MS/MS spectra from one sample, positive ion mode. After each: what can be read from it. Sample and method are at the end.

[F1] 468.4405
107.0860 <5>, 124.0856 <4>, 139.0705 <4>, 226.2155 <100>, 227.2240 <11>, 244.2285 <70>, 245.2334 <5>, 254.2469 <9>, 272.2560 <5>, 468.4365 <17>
Tentative composition C29H58NO3+. A better scan would help confirm this. Observed at 564 s.

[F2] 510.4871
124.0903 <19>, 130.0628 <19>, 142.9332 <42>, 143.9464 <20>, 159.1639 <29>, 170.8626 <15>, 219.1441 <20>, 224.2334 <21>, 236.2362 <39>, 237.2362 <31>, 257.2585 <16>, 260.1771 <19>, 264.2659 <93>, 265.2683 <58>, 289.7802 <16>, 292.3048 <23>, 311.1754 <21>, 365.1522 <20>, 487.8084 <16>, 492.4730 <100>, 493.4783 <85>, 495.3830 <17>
Precursor loses H2O to 492.4730. Peaks explained: 492.4730 C32H62NO2+, 264.2659 C18H34N+. C32H64NO3+; most likely C32H63NO3 as [M+H]+. No structure assigned. Some main peaks are unassigned, so the spectrum may be mixed. Observed at 564 s.

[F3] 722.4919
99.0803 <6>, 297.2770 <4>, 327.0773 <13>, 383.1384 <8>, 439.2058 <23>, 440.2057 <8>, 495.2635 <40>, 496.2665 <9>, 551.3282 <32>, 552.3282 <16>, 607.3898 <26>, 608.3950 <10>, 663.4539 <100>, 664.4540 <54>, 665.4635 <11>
Fragment formulas: 663.4539 C42H64O4P+, 607.3898 C38H56O4P+, 551.3282 C34H48O4P+, 495.2635 C30H40O4P+. Tentative composition C44H69NO5P+. Observed at 565 s.

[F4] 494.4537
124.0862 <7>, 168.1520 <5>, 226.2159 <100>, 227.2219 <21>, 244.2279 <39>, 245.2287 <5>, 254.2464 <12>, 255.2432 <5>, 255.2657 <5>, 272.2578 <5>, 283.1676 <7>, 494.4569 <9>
Assigned ions: 254.2464 C16H32NO+, 244.2279 C14H30NO2+, 226.2159 C14H28NO+. A weak lead: Cer 31:2;O2, C31H59NO3, [M+H]+. Observed at 571 s.

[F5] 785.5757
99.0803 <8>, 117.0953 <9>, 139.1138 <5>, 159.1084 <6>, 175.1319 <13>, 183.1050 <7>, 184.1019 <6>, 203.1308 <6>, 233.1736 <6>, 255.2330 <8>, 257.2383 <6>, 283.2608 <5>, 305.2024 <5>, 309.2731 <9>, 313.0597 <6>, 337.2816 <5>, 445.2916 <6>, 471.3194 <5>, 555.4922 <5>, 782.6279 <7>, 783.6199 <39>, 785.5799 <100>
Not annotated. Observed at 573 s.

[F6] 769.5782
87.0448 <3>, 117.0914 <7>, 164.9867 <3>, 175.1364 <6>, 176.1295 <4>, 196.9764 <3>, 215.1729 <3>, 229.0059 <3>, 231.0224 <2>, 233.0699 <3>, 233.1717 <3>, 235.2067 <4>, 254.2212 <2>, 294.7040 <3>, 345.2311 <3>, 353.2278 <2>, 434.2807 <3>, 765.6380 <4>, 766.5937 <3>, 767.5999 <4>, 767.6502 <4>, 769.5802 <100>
Fragments with one fitting formula: 117.0914 C6H13O2+, 87.0448 C4H7O2+. Observed at 575 s.

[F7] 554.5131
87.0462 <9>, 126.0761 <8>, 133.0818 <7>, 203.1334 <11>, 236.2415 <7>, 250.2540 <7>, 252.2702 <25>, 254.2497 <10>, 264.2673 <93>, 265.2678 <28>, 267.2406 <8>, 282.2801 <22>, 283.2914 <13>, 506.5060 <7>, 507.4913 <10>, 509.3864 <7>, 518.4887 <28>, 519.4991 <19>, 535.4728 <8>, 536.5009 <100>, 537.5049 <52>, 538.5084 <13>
Precursor loses H2O to 536.5009, 2 H2O to 518.4887. C34H68NO4+; most likely C34H67NO4 as [M+H]+. No structure assigned. A better scan would help confirm this. Observed at 577 s.

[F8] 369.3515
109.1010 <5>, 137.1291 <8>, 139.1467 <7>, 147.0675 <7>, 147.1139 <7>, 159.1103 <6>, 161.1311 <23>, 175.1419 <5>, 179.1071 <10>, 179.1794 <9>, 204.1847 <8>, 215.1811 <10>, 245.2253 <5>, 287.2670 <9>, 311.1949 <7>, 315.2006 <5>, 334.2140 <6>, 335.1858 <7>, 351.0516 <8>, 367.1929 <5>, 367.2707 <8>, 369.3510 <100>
The ion is C27H45+. A better scan would help confirm this. Observed at 577 s.

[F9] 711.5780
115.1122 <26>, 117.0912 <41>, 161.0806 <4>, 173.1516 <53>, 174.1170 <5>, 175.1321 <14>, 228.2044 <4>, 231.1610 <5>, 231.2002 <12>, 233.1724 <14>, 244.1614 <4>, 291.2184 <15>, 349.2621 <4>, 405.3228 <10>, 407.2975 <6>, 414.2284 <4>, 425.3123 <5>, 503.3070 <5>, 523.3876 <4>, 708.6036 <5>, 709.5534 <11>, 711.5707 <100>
Fragments with one fitting formula: 117.0912 C6H13O2+, 115.1122 C7H15O+. Observed at 580 s.

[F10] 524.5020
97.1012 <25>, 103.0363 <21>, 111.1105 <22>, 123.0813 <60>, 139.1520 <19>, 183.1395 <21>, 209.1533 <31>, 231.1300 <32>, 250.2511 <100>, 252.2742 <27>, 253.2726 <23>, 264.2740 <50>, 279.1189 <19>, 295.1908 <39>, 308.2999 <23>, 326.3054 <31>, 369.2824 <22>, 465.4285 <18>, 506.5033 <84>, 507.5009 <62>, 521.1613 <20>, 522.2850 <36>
Precursor loses C3H9N to 465.4285. Fragment formulas: 250.2511 C17H32N+, 209.1533 C13H21O2+. Tentative composition C33H66NO3+. Some main peaks are unassigned, so the spectrum may be mixed. Observed at 581 s.

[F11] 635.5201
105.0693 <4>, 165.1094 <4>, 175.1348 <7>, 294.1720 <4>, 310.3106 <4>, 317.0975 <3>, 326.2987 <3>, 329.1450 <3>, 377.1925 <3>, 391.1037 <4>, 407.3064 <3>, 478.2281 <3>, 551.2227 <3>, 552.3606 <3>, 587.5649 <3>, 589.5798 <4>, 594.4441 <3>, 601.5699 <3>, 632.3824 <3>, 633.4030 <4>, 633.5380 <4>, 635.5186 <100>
Tentative composition C37H72NaO6+. Another ion of the same compound would help confirm this. Observed at 582 s.

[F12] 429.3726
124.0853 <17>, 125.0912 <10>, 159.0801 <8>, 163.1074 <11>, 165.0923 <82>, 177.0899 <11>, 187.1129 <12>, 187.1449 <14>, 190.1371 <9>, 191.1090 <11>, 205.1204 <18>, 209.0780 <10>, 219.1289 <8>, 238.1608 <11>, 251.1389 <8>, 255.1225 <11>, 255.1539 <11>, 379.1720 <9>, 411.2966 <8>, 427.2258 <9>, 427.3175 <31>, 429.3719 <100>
Assigned ions: 205.1204 C13H17O2+, 177.0899 C11H13O2+, 159.0801 C11H11O+. Tentative composition C29H49O2+. Observed at 585 s.

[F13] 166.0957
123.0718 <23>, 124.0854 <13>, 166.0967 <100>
Precursor loses C2H2O to 124.0854. Tentative composition C8H12N3O+. A better scan would help confirm this. Observed at 587 s.

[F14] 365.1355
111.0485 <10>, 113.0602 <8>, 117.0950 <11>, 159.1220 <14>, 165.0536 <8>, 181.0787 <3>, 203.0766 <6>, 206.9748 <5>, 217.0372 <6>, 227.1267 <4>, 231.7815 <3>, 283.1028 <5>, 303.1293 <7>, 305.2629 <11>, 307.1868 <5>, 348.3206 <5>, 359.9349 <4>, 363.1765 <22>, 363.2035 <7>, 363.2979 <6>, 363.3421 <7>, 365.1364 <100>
The ion is C20H22NaO5+. Another ion of the same compound would help confirm this. Observed at 588 s.

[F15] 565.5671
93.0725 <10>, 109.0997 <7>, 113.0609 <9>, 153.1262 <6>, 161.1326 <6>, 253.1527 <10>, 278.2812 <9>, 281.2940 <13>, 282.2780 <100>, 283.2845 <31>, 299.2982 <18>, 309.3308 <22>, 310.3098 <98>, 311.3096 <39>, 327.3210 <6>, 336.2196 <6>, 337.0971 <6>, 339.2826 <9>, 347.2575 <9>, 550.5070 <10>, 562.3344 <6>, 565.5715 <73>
Fragments with one fitting formula: 161.1326 C12H17+. Observed at 590 s.

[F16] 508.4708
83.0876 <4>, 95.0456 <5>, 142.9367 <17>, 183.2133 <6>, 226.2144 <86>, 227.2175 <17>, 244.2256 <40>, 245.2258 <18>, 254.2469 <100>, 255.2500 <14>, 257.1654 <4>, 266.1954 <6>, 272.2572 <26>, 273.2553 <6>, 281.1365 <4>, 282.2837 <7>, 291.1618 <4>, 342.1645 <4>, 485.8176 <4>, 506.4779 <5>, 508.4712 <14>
Fragments: 254.2469 C16H32NO+, 244.2256 C14H30NO2+, 226.2144 C14H28NO+. Probably Cer 32:2;O2, C32H61NO3, as [M+H]+. Observed at 590 s.

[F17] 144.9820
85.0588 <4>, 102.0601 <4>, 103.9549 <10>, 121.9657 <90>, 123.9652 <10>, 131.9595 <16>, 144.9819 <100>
Tentative composition C5H2N2NaS+. A better scan would help confirm this. Some main peaks are unassigned, so the spectrum may be mixed. Observed at 591 s.

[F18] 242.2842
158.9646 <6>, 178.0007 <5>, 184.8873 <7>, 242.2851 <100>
The ion is C16H36N+. Observed at 595 s.

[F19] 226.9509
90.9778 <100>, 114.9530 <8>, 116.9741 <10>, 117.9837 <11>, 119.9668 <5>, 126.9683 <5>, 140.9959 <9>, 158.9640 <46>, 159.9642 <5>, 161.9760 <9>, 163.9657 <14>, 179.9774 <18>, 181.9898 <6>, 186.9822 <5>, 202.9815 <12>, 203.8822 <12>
Reads as inorganic or metal-containing ion. Observed at 597 s.

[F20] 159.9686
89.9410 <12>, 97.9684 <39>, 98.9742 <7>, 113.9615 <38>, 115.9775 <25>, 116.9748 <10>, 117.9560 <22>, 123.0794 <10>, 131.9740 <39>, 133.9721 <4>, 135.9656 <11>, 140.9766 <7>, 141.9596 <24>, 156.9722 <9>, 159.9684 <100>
Reads as inorganic or metal-containing ion. Observed at 598 s.

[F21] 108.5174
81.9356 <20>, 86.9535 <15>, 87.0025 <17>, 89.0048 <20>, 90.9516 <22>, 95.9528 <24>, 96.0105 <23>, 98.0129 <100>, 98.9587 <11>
Reads as inorganic or metal-containing ion. A better scan would help confirm this. Observed at 599 s.

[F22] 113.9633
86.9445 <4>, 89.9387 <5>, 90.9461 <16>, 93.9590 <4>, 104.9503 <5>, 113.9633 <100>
Reads as inorganic or metal-containing ion. A better scan would help confirm this. Observed at 599 s.

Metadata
Organism: Homo sapiens
MS platform: maXis
Preparation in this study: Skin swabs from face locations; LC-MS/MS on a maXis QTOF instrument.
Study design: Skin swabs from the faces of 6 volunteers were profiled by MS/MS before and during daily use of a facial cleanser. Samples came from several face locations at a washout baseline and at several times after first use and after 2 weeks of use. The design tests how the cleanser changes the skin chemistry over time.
Sample metadata: treatment: no cleanser (washout, water only); time: end of washout, week 4; material: facial skin swab
Project: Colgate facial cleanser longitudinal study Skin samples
